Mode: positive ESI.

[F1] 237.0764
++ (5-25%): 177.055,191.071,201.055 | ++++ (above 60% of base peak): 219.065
Ion formula probably C12H13O5+. A better scan would help confirm this. Confidence 0.78. RT 1.6 min.
Annotated peaks: 177.055: C10H9O3+ (C2H4O2 lost); 191.071: C11H11O3+ (CH2O2 lost); 201.055: C12H9O3+ (2 H2O lost); 219.065: C12H11O4+ (H2O lost)

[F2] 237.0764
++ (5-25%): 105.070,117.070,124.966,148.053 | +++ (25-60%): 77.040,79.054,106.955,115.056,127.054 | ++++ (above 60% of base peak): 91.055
Ion formula probably C12H13O5+. Confidence 0.80. RT 1.7 min.
Annotated peaks: 77.040: C6H5+ (C6H8O5 lost); 79.054: C6H7+ (C6H6O5 lost); 91.055: C7H7+ (C5H6O5 lost); 105.070: C8H9+ (C4H4O5 lost); 115.056: C9H7+ (C3H6O5 lost); 117.070: C9H9+ (C3H4O5 lost); 127.054: C10H7+ (C2H6O5 lost)

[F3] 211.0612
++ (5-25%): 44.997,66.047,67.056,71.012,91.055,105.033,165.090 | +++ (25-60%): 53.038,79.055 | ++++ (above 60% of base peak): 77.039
Ion C10H11O5+, likely [M+H]+ of C10H10O5; structure open. A better scan would help confirm this. Confidence 0.89. RT 1.7 min.
Annotated peaks: 44.997: CHO2+ (C9H10O3 lost); 53.038: C4H5+ (C6H6O5 lost); 67.056: C5H7+ (C5H4O5 lost); 71.012: C3H3O2+ (C7H8O3 lost); 77.039: C6H5+ (C4H6O5 lost); 79.055: C6H7+ (C4H4O5 lost); 91.055: C7H7+ (C3H4O5 lost); 105.033: C7H5O+ (C3H6O4 lost)

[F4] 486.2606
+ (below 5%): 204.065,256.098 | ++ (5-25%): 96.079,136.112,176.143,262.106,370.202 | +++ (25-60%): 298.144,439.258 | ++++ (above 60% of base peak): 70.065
Ion C26H36N3O6+, likely [M+H]+ of C26H35N3O6; structure open. Confidence 0.83. RT 1.7 min.
Annotated peaks: 70.065: C4H8N+; 96.079: C6H10N+; 136.112: C9H14N+; 176.143: C12H18N+; 204.065: C11H10NO3+; 256.098: C15H14NO3+; 262.106: C14H16NO4+; 298.144: C18H20NO3+ (C8H16N2O3 lost); 370.202: C22H28NO4+ (C4H8N2O2 lost)

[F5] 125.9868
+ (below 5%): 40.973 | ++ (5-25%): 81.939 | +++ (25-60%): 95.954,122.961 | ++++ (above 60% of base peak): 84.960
Reads as inorganic or metal-containing ion. A better scan would help confirm this. Confidence 0.61. RT 1.8 min.

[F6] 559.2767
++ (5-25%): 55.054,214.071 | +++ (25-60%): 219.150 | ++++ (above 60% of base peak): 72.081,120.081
Small ions: 72.081 C4H10N+, 55.054 C4H7+. RT 1.9 min.

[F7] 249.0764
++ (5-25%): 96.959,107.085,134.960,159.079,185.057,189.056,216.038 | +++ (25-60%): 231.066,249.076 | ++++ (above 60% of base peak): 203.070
Ion C13H13O5+, likely [M+H]+ of C13H12O5; structure open. Confidence 0.71. RT 2.0 min.
Annotated peaks: 159.079: C11H11O+ (C2H2O4 lost); 189.056: C11H9O3+ (C2H4O2 lost); 203.070: C12H11O3+ (CH2O2 lost); 231.066: C13H11O4+ (H2O lost); 249.076: C13H13O5+ precursor

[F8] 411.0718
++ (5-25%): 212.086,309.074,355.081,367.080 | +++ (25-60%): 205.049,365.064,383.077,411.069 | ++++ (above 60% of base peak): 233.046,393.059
Ion C21H15O9+, likely [M+H]+ of C21H14O9; structure open. Confidence 0.86. RT 2.0 min.
Annotated peaks: 205.049: C11H9O4+; 233.046: C12H9O5+ (C9H6O4 lost); 309.074: C18H13O5+ (C3H2O4 lost); 355.081: C19H15O7+ (C2O2 lost); 365.064: C20H13O7+ (CH2O2 lost); 367.080: C20H15O7+ (CO2 lost); 383.077: C20H15O8+ (CO lost); 393.059: C21H13O8+ (H2O lost); 411.069: C21H15O9+ precursor

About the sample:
Organism: Penicillium manginii
Mass spectrometer: 6545 Q-TOF LC/MS
Genotype: wild type
Strain: 31230
Time: 11 days
Extract: diluted in acetonitrile
Medium: CY90
Data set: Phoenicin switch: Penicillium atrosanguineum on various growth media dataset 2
